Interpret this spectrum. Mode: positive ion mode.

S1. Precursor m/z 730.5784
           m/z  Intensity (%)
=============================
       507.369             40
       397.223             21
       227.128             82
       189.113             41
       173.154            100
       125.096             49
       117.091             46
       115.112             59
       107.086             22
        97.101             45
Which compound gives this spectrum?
By mass alone: 173.154 C10H21O2+, 125.096 C8H13O+, 117.091 C6H13O2+, 115.112 C7H15O+, 107.086 C8H11+, 97.101 C7H13+. Candidate ion formulas, none certain: C48H76NO4+ (85% of fragment height); C41H81NO7P+ (92% of fragment height). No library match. tR 7.1 min.

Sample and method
Source given for the study: Homo sapiens
Mass spectrometer: Q Exactive
Preparation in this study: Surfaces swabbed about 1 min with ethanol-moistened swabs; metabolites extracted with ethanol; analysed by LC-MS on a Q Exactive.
Extract: ethanol
Material: surface swab
Setting: house
Study: Homechem LCMS data
Accession: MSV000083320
